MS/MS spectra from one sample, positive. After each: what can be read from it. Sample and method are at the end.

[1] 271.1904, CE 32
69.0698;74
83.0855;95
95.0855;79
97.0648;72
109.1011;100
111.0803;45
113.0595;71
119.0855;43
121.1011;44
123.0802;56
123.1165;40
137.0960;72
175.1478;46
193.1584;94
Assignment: Ion C15H27O4+, likely [M+H]+ of C15H26O4; structure open. (p = 0.82) The spectrum may be mixed. Retention time: 138 s.
Peak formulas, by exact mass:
  193.1584 C13H21O+ loss of C2H6O3
  175.1478 C13H19+ loss of C2H8O4
  137.0960 C9H13O+
  119.0855 C9H11+
  113.0595 C6H9O2+
  111.0803 C7H11O+
  109.1011 C8H13+
  97.0648 C6H9O+
  95.0855 C7H11+
  83.0855 C6H11+
  69.0698 C5H9+

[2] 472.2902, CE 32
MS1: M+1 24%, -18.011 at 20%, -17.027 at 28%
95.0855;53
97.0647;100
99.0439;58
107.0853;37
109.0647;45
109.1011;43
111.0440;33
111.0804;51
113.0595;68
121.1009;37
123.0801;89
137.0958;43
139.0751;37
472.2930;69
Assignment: Ion C24H42NO8+, likely [M+NH4]+ of C24H38O8; structure open. (p = 0.86). Retention time: 140 s.
Peak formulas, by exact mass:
  472.2930 precursor
  139.0751 C8H11O2+
  137.0958 C9H13O+
  113.0595 C6H9O2+
  111.0804 C7H11O+
  111.0440 C6H7O2+
  109.1011 C8H13+
  109.0647 C7H9O+
  107.0853 C8H11+
  99.0439 C5H7O2+
  97.0647 C6H9O+
  95.0855 C7H11+

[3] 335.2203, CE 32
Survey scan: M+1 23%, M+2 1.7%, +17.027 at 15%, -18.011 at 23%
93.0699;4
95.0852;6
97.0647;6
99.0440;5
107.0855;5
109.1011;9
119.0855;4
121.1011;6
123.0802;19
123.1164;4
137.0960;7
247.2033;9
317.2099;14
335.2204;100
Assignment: Ion C18H32NaO4+, likely [M+Na]+ of C18H32O4; structure open. (p = 0.78). Retention time: 142 s.
Peak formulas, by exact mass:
  335.2204 precursor
  317.2099 C18H30NaO3+ loss of H2O
  247.2033 C15H28NaO+ loss of C3H4O3
  137.0960 C9H13O+
  119.0855 C9H11+
  109.1011 C8H13+
  107.0855 C8H11+
  99.0440 C5H7O2+
  97.0647 C6H9O+
  95.0852 C7H11+
  93.0699 C7H9+

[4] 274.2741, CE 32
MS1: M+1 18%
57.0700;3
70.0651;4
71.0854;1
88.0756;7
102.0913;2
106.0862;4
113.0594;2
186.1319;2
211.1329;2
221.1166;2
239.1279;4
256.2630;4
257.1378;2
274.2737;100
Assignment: Tentatively Lauryldiethanolamine, CCCCCCCCCCCCN(CCO)CCO or a related isomer (C16H35NO2, [M+H]+). (p = 0.56). Retention time: 143 s.
Peak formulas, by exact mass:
  274.2737 precursor
  256.2630 C16H34NO+ loss of H2O
  106.0862 C4H12NO2+
  102.0913 C5H12NO+
  88.0756 C4H10NO+
  71.0854 C5H11+
  70.0651 C4H8N+
  57.0700 C4H9+
Candidates, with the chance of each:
  Lauryldiethanolamine, CCCCCCCCCCCCN(CCO)CCO as [M+H]+ 0.56
  Palmitic acid, CCCCCCCCCCCCCCCC(=O)O as [M+NH4]+ 0.31
  other 0.13

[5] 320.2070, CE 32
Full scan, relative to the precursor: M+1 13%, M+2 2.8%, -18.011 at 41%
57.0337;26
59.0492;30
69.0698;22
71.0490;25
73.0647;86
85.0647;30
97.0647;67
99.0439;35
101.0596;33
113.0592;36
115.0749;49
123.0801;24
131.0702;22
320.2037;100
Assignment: Formula candidates: C15H30NO6+ (score 0.82, explains 96%). Assuming C15H30NO6+: assigned ions: 131.0702 C6H11O3+, 115.0749 C6H11O2+, 113.0592 C6H9O2+, 101.0596 C5H9O2+, 99.0439 C5H7O2+, 97.0647 C6H9O+, 85.0647 C5H9O+, 73.0647 C4H9O+, 71.0490 C4H7O+, 69.0698 C5H9+, 59.0492 C3H7O+, 57.0337 C3H5O+. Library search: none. Retention time: 144 s.

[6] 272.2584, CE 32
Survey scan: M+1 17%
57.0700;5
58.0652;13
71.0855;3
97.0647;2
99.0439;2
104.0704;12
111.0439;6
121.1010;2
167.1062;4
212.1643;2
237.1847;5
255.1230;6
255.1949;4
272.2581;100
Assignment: Ion C16H34NO2+, likely [M+H]+ of C16H33NO2; structure open. (p = 0.76). Retention time: 145 s.
Peak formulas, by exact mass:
  272.2581 precursor
  104.0704 C4H10NO2+
  99.0439 C5H7O2+
  97.0647 C6H9O+
  71.0855 C5H11+
  58.0652 C3H8N+
  57.0700 C4H9+
Candidates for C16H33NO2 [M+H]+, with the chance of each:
  2-(Dodecyldimethylammonio)acetate, CCCCCCCCCCCC[N+](C)(C)CC(=O)[O-] 0.40
  other 0.60

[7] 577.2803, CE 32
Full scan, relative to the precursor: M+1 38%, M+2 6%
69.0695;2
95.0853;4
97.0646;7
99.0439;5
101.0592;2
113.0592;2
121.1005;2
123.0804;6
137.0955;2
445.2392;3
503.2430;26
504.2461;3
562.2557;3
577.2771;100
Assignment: Ion C35H37N4O4+, likely [M+H]+ of C35H36N4O4; structure open. Likely class: Tetrapyrroles and derivatives. (p = 0.89). Retention time: 146 s.
Peak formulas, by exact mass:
  577.2771 precursor
  562.2557 C34H34N4O4+•
  503.2430 C32H31N4O2+ loss of C3H6O2
  445.2392 C30H29N4+
  137.0955 C9H13O+
  113.0592 C6H9O2+
  101.0592 C5H9O2+
  99.0439 C5H7O2+
  97.0646 C6H9O+
  95.0853 C7H11+
  69.0695 C5H9+
Candidates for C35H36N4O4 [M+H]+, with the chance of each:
  C=CC1=C(C)C2=NC1=CC1=NC(=CC3=NC(=CC4=NC(=C2)C(C)=C4CCC(=O)O)C(CCC(=O)OC)=C3C)C(CC)=C1C (in silico) 0.04
  C=CC1=C(C)c2cc3[nH]c(cc4nc(cc5[nH]c(cc1[n+]2[CH2-])c(C)c5C=C)C(C)=C4CCC(=O)O)c(CCC(=O)O)c3C 0.03
  C=Cc1c(C)c2cc3[nH]c(cc4nc(cc5nc(cc1[nH]2)C(C)=C5CCC(=O)O)C(CCC(=O)OC)=C4C)c(C)c3C=C 0.03
  other 0.90

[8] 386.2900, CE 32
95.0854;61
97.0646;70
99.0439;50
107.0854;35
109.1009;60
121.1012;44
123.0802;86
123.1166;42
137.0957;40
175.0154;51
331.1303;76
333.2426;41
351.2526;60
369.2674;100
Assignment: Ion C21H40NO5+, likely [M+NH4]+ of C21H36O5; structure open. (p = 0.72) The spectrum may be mixed. Retention time: 151 s.
Peak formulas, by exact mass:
  351.2526 C21H35O4+ loss of H2O + NH3
  333.2426 C21H33O3+ loss of 2 H2O + NH3
  137.0957 C9H13O+
  109.1009 C8H13+
  107.0854 C8H11+
  99.0439 C5H7O2+
  97.0646 C6H9O+
  95.0854 C7H11+
Candidates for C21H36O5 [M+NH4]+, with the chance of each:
  CCC1OC(=O)C(C)C(O)C(C)C(O)C(C)CC(C)C(=O)C(C)=CC1C 0.13
  other 0.87

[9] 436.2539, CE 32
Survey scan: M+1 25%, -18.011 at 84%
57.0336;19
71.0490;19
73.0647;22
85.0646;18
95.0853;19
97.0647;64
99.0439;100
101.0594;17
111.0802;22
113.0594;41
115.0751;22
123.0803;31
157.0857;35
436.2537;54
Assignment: Ion C20H38NO9+, likely [M+NH4]+ of C20H34O9; structure open. (p = 0.84). Retention time: 152 s.
Peak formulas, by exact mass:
  436.2537 precursor
  157.0857 C8H13O3+
  115.0751 C6H11O2+
  113.0594 C6H9O2+
  111.0802 C7H11O+
  101.0594 C5H9O2+
  99.0439 C5H7O2+
  97.0647 C6H9O+
  95.0853 C7H11+
  85.0646 C5H9O+
  73.0647 C4H9O+
  71.0490 C4H7O+
  57.0336 C3H5O+

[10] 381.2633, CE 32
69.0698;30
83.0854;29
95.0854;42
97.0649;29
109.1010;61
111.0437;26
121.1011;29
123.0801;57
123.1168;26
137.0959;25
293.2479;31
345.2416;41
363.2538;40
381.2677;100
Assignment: Precursor loses H2O to 363.2538, 2 H2O to 345.2416. Formula candidates: C22H37O5+ (score 0.97, explains 100%). Assuming C22H37O5+: peaks explained: 363.2538 C22H35O4+, 345.2416 C22H33O3+, 293.2479 C19H33O2+, 137.0959 C9H13O+, 111.0437 C6H7O2+, 109.1010 C8H13+, 97.0649 C6H9O+, 95.0854 C7H11+, 83.0854 C6H11+, 69.0698 C5H9+. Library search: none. The spectrum may be mixed. Retention time: 157 s.

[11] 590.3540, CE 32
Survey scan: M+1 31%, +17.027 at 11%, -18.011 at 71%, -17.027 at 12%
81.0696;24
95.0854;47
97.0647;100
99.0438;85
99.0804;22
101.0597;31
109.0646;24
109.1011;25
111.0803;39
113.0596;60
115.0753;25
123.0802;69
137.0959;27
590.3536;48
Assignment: Tentative composition C29H52NO11+. (p = 0.52). Retention time: 159 s.
Peak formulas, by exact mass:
  590.3536 precursor
  137.0959 C9H13O+
  115.0753 C6H11O2+
  113.0596 C6H9O2+
  111.0803 C7H11O+
  109.1011 C8H13+
  109.0646 C7H9O+
  101.0597 C5H9O2+
  99.0804 C6H11O+
  99.0438 C5H7O2+
  97.0647 C6H9O+
  95.0854 C7H11+
  81.0696 C6H9+

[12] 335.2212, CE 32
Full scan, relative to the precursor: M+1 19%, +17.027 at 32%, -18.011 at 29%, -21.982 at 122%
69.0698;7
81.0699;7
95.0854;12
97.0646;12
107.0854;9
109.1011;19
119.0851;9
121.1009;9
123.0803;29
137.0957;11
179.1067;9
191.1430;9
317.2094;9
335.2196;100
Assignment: The ion is C20H31O4+. A better scan would help confirm this. (p = 0.96). Retention time: 162 s.
Peak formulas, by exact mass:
  335.2196 precursor
  317.2094 C20H29O3+ loss of H2O
  191.1430 C13H19O+
  179.1067 C11H15O2+
  137.0957 C9H13O+
  119.0851 C9H11+
  109.1011 C8H13+
  107.0854 C8H11+
  97.0646 C6H9O+
  95.0854 C7H11+
  81.0699 C6H9+
  69.0698 C5H9+

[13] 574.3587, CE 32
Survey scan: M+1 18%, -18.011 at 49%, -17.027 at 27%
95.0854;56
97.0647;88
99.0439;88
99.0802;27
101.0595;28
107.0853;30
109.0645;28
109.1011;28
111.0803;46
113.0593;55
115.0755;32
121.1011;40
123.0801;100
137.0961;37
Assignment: Tentative composition C30H48N5O6+. This spectrum alone may not be enough to confirm it. (p = 0.66). Retention time: 164 s.
Peak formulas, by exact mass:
  137.0961 C9H13O+
  115.0755 C6H11O2+
  113.0593 C6H9O2+
  111.0803 C7H11O+
  109.1011 C8H13+
  109.0645 C7H9O+
  107.0853 C8H11+
  101.0595 C5H9O2+
  99.0802 C6H11O+
  99.0439 C5H7O2+
  97.0647 C6H9O+
  95.0854 C7H11+

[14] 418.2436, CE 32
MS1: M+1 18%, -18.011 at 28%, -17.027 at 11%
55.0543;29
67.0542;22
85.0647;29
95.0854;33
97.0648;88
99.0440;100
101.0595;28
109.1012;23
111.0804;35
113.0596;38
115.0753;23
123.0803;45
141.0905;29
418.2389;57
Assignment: Formula candidates: C20H36NO8+ (score 0.69, explains 100%). Top candidate: [M+NH4]+ of C20H32O8. Assuming C20H36NO8+: assigned ions: 141.0905 C8H13O2+, 115.0753 C6H11O2+, 113.0596 C6H9O2+, 111.0804 C7H11O+, 109.1012 C8H13+, 101.0595 C5H9O2+, 99.0440 C5H7O2+, 97.0648 C6H9O+, 95.0854 C7H11+, 85.0647 C5H9O+, 67.0542 C5H7+, 55.0543 C4H7+. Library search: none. Retention time: 164 s.

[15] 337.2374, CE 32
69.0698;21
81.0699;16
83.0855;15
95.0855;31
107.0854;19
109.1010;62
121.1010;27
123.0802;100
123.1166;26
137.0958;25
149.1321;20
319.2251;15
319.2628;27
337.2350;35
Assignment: The ion is C20H33O4+. A better scan would help confirm this. (p = 0.98) The spectrum may be mixed. Retention time: 171 s.
Peak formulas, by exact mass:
  337.2350 precursor
  319.2251 C20H31O3+ loss of H2O
  149.1321 C11H17+
  137.0958 C9H13O+
  109.1010 C8H13+
  107.0854 C8H11+
  95.0855 C7H11+
  83.0855 C6H11+
  81.0699 C6H9+
  69.0698 C5H9+

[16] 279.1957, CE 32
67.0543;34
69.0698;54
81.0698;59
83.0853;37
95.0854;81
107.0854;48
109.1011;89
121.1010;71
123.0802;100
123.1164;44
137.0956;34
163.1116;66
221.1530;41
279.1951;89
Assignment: Tentative composition C17H27O3+. This spectrum alone may not be enough to confirm it. (p = 0.76) The spectrum may be mixed. Retention time: 172 s.
Peak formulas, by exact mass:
  279.1951 precursor
  221.1530 C14H21O2+ loss of C3H6O
  163.1116 C11H15O+
  137.0956 C9H13O+
  109.1011 C8H13+
  107.0854 C8H11+
  95.0854 C7H11+
  83.0853 C6H11+
  81.0698 C6H9+
  69.0698 C5H9+
  67.0543 C5H7+

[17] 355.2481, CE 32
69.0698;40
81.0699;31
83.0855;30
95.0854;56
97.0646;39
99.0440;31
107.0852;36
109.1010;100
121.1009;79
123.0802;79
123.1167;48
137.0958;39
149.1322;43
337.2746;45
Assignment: Ion C20H35O5+, likely [M+H]+ of C20H34O5; structure open. (p = 0.73) The spectrum may be mixed. Retention time: 176 s.
Peak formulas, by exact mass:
  149.1322 C11H17+
  137.0958 C9H13O+
  109.1010 C8H13+
  107.0852 C8H11+
  99.0440 C5H7O2+
  97.0646 C6H9O+
  95.0854 C7H11+
  83.0855 C6H11+
  81.0699 C6H9+
  69.0698 C5H9+

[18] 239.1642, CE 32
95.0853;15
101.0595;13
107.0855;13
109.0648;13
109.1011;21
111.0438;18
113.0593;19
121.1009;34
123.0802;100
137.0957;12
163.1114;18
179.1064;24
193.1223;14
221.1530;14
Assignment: Formula candidates: C14H23O3+ (score 0.92, explains 88%). Assuming C14H23O3+: peaks explained: 221.1530 C14H21O2+, 193.1223 C12H17O2+, 179.1064 C11H15O2+, 163.1114 C11H15O+, 137.0957 C9H13O+, 113.0593 C6H9O2+, 111.0438 C6H7O2+, 109.1011 C8H13+, 109.0648 C7H9O+, 107.0855 C8H11+, 101.0595 C5H9O2+, 95.0853 C7H11+. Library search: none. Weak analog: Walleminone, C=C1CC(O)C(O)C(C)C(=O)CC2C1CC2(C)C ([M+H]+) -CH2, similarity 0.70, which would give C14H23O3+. The spectrum may be mixed. Retention time: 182 s.

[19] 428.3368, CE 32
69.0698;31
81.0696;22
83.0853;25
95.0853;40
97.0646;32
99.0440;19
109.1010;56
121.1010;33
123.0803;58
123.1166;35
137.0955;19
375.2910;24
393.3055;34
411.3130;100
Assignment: Ion C24H46NO5+, likely [M+NH4]+ of C24H42O5; structure open. (p = 0.96) The spectrum may be mixed. Retention time: 184 s.
Peak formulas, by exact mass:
  375.2910 C24H39O3+ loss of 2 H2O + NH3
  137.0955 C9H13O+
  109.1010 C8H13+
  99.0440 C5H7O2+
  97.0646 C6H9O+
  95.0853 C7H11+
  83.0853 C6H11+
  81.0696 C6H9+
  69.0698 C5H9+

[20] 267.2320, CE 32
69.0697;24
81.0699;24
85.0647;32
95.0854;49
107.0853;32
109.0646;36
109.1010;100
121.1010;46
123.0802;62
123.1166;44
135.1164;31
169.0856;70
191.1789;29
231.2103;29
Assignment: Ion C17H31O2+, likely [M+H]+ of C17H30O2; structure open. (p = 0.78) The spectrum may be mixed. Retention time: 190 s.
Peak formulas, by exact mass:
  231.2103 C17H27+ loss of 2 H2O
  191.1789 C14H23+ loss of C3H8O2
  135.1164 C10H15+
  109.1010 C8H13+
  109.0646 C7H9O+
  107.0853 C8H11+
  95.0854 C7H11+
  85.0647 C5H9O+
  81.0699 C6H9+
  69.0697 C5H9+

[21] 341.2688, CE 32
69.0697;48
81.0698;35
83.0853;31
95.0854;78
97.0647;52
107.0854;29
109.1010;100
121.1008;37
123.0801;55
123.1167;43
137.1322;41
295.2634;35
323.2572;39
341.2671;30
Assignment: Ion C20H37O4+, likely [M+H]+ of C20H36O4; structure open. (p = 0.83) The spectrum may be mixed. Retention time: 192 s.
Peak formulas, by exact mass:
  341.2671 precursor
  323.2572 C20H35O3+ loss of H2O
  295.2634 C19H35O2+ loss of CH2O2
  137.1322 C10H17+
  109.1010 C8H13+
  107.0854 C8H11+
  97.0647 C6H9O+
  95.0854 C7H11+
  83.0853 C6H11+
  81.0698 C6H9+
  69.0697 C5H9+

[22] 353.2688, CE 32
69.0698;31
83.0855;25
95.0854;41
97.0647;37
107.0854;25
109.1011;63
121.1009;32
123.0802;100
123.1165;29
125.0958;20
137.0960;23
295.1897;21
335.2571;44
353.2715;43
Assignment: Ion C21H37O4+, likely [M+H]+ of C21H36O4; structure open. (p = 0.73) The spectrum may be mixed. Retention time: 193 s.
Peak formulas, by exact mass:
  353.2715 precursor
  335.2571 C21H35O3+ loss of H2O
  295.1897 C17H27O4+ loss of C4H10
  137.0960 C9H13O+
  125.0958 C8H13O+
  109.1011 C8H13+
  107.0854 C8H11+
  97.0647 C6H9O+
  95.0854 C7H11+
  83.0855 C6H11+
  69.0698 C5H9+

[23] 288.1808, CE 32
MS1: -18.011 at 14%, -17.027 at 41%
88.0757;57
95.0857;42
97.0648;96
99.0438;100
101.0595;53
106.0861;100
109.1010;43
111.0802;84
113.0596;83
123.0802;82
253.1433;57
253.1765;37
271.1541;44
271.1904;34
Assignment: Tentative composition C14H26NO5+. (p = 0.89). Retention time: 198 s.
Peak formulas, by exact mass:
  271.1541 C14H23O5+ loss of NH3
  253.1433 C14H21O4+ loss of H2O + NH3
  113.0596 C6H9O2+
  111.0802 C7H11O+
  109.1010 C8H13+
  101.0595 C5H9O2+
  99.0438 C5H7O2+
  97.0648 C6H9O+
  95.0857 C7H11+

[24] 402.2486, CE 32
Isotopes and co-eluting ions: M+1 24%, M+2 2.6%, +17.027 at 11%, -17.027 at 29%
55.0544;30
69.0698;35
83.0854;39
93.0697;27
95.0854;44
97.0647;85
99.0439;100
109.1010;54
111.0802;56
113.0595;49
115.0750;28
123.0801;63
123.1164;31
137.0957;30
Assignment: Tentative composition C20H36NO7+. (p = 0.76). Retention time: 201 s.
Peak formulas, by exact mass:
  137.0957 C9H13O+
  115.0750 C6H11O2+
  113.0595 C6H9O2+
  111.0802 C7H11O+
  109.1010 C8H13+
  99.0439 C5H7O2+
  97.0647 C6H9O+
  95.0854 C7H11+
  93.0697 C7H9+
  83.0854 C6H11+
  69.0698 C5H9+
  55.0544 C4H7+

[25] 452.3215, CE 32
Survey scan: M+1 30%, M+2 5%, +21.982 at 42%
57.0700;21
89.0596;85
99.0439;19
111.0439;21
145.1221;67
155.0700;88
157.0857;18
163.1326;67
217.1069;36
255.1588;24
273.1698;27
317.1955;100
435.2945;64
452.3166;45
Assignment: The ion is C22H46NO8+. (p = 0.99). Retention time: 202 s.
Peak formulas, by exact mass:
  452.3166 precursor
  435.2945 C22H43O8+ loss of NH3
  217.1069 C10H17O5+
  163.1326 C8H19O3+
  157.0857 C8H13O3+
  155.0700 C8H11O3+
  145.1221 C8H17O2+
  111.0439 C6H7O2+
  99.0439 C5H7O2+
  89.0596 C4H9O2+
  57.0700 C4H9+

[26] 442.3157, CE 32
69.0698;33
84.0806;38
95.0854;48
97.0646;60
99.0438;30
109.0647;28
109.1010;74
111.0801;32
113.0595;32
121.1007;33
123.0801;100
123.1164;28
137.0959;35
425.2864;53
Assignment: Tentative composition C24H44NO6+. (p = 0.89) The spectrum may be mixed. Retention time: 209 s.
Peak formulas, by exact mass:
  425.2864 C24H41O6+ loss of NH3
  137.0959 C9H13O+
  113.0595 C6H9O2+
  111.0801 C7H11O+
  109.1010 C8H13+
  109.0647 C7H9O+
  99.0438 C5H7O2+
  97.0646 C6H9O+
  95.0854 C7H11+
  69.0698 C5H9+

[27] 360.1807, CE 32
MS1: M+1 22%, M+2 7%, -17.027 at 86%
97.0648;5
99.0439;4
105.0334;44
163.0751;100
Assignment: Tentatively Di(propylene glycol) dibenzoate, CC(COCC(C)OC(=O)c1ccccc1)OC(=O)c1ccccc1 (C20H22O5, [M+NH4]+). (p = 0.60). Retention time: 211 s.
Peak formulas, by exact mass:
  163.0751 C10H11O2+
  105.0334 C7H5O+
  99.0439 C5H7O2+
  97.0648 C6H9O+
Candidates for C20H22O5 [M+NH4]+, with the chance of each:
  Di(propylene glycol) dibenzoate, CC(COCC(C)OC(=O)c1ccccc1)OC(=O)c1ccccc1 0.60
  2-(2-benzoyloxypropoxy)propyl benzoate, CC(COC(=O)c1ccccc1)OCC(C)OC(=O)c1ccccc1 0.14
  2-(1-benzoyloxypropan-2-yloxy)propyl benzoate, CC(COC(=O)c1ccccc1)OC(C)COC(=O)c1ccccc1 0.06
  3-(3-benzoyloxypropoxy)propyl benzoate, O=C(OCCCOCCCOC(=O)c1ccccc1)c1ccccc1 0.04
  other 0.16

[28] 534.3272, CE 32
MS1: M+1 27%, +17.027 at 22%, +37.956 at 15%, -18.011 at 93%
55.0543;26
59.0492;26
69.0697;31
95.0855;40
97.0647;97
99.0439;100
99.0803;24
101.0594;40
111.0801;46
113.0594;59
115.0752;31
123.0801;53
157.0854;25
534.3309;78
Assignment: Formula candidates: C26H48NO10+ (score 0.60, explains 100%). Assuming C26H48NO10+: fragment formulas: 157.0854 C8H13O3+, 115.0752 C6H11O2+, 113.0594 C6H9O2+, 111.0801 C7H11O+, 101.0594 C5H9O2+, 99.0803 C6H11O+, 99.0439 C5H7O2+, 97.0647 C6H9O+, 95.0855 C7H11+, 69.0697 C5H9+, 59.0492 C3H7O+, 55.0543 C4H7+. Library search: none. Retention time: 214 s.

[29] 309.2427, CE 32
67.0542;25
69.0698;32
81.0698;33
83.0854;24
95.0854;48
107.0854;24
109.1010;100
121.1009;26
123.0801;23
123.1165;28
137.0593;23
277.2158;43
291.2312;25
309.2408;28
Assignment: Tentatively the lipid FA 18:3;O methyl ester (C19H32O3, [M+H]+). (p = 0.61) The spectrum may be mixed. Retention time: 227 s.
Peak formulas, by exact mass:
  309.2408 precursor
  291.2312 C19H31O2+ loss of H2O
  277.2158 C18H29O2+ loss of CH4O
  137.0593 C8H9O2+
  109.1010 C8H13+
  107.0854 C8H11+
  95.0854 C7H11+
  83.0854 C6H11+
  81.0698 C6H9+
  69.0698 C5H9+
  67.0542 C5H7+

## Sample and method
Organism: Mus musculus
Instrument: Thermo Q Exactive HF hybrid Orbitrap
Sample metadata: medium: standard chow diet; material: liver
Project: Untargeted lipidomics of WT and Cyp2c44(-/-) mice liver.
